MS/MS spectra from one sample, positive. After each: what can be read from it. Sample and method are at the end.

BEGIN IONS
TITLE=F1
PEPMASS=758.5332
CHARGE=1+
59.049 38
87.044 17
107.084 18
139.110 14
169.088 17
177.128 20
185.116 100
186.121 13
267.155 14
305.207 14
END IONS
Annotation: Fragments with one fitting formula: 87.044 C4H7O2+, 59.049 C3H7O+. No formula scored well. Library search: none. RT 176 s.

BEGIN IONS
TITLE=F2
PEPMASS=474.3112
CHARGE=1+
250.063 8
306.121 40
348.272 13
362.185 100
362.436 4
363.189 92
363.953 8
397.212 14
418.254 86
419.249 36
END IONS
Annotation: Best ion formula, uncertain: C28H45NO3P+. This scan alone may not settle the call. Some main peaks are unassigned, so the spectrum may be mixed. RT 178 s.

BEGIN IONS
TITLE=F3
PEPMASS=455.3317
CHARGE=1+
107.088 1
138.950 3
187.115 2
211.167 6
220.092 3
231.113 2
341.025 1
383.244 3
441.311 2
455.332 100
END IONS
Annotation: Best ion formula, uncertain: C24H48NaO6+. This scan alone may not settle the call. RT 174 s.

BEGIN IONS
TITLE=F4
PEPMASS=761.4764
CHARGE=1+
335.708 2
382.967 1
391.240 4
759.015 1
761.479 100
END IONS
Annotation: Best ion formula, uncertain: C41H70NaO11+. This ion alone may not settle the call. (p = 0.79). RT 187 s.

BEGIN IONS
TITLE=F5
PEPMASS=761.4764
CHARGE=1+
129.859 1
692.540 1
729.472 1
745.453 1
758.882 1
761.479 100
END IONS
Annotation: Best ion formula, uncertain: C41H70NaO11+. This ion alone may not settle the call. RT 187 s.

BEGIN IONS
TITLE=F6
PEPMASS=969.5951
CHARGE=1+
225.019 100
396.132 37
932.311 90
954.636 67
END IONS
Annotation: Best ion formula, uncertain: C56H88N2NaO6P2+. This ion alone may not settle the call. RT 178 s.

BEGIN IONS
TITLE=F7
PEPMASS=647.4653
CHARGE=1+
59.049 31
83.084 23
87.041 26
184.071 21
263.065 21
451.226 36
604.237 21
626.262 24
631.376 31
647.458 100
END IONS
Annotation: Fragments with one fitting formula: 83.084 C6H11+, 59.049 C3H7O+. No formula scored well. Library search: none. RT 174 s.

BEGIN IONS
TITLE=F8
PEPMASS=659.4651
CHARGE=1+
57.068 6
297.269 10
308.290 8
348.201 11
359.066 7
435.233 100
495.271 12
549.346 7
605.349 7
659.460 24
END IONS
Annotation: Fragments with one fitting formula: 57.068 C4H9+. No formula scored well. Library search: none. RT 184 s.

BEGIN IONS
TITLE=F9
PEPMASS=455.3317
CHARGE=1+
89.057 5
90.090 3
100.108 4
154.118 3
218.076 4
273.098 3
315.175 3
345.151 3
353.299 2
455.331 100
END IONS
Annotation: Best ion formula, uncertain: C24H48NaO6+. This scan alone may not settle the call. RT 174 s.

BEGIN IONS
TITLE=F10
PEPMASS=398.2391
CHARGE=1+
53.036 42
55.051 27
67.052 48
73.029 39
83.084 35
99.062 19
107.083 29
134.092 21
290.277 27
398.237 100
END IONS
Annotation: Fragments with one fitting formula: 83.084 C6H11+, 73.029 C3H5O2+. No formula scored well. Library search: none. RT 182 s.

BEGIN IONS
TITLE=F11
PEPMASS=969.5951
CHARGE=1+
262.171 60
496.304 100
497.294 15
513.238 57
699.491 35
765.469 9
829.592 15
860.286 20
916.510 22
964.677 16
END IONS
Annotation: Best ion formula, uncertain: C56H88N2NaO6P2+. This ion alone may not settle the call. (p = 0.78). RT 178 s.

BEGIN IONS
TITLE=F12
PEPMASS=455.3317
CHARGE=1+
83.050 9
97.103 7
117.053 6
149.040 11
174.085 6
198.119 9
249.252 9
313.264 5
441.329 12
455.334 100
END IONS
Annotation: Best ion formula, uncertain: C24H48NaO6+. This scan alone may not settle the call. RT 176 s.

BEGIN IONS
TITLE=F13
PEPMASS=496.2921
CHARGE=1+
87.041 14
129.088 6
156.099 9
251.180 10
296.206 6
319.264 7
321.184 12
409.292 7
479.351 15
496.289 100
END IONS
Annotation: Best ion formula, uncertain: C28H44NNaO3P+. This ion alone may not settle the call. RT 180 s.

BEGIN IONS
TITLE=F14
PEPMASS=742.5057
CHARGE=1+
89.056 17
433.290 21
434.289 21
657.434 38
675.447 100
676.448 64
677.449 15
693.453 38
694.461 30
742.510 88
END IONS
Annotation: Composition C40H72NO11+; not identified further. This scan alone may not settle the call. (p = 0.91). RT 176 s.
Fragment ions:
m/z 433.290 C26H41O5+
m/z 434.289 C25H40NO5+
m/z 657.434 C39H61O8+ (CH11NO3 lost)
m/z 675.447 C39H63O9+ (CH9NO2 lost)
m/z 693.453 C39H65O10+ (CH7NO lost)
m/z 742.510 precursor

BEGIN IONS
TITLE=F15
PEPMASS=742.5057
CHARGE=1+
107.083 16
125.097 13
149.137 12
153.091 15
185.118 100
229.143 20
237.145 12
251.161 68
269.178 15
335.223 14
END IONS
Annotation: [M+NH4]+ of C40H68O11; best candidate, uncertain: Nigericin, COC1CC(CC2CCC(C)C(C(C)C(=O)O)O2)OC2(OC(C)(C3CCC(C)(C4OC(C5OC(O)(CO)C(C)CC5C)CC4C)O3)CC2C)C1C. (p = 0.57). RT 176 s.
Fragment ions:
m/z 125.097 C8H13O+
m/z 153.091 C9H13O2+
m/z 185.118 C10H17O3+
m/z 229.143 C12H21O4+
m/z 251.161 C15H23O3+
m/z 335.223 C20H31O4+
Chance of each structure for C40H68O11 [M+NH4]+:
0.57 Nigericin, COC1CC(CC2CCC(C)C(C(C)C(=O)O)O2)OC2(OC(C)(C3CCC(C)(C4OC(C5OC(O)(CO)C(C)CC5C)CC4C)O3)CC2C)C1C
0.43 not listed

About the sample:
Species: Antarctic bacteria
MS platform: Agilent QTOF
Data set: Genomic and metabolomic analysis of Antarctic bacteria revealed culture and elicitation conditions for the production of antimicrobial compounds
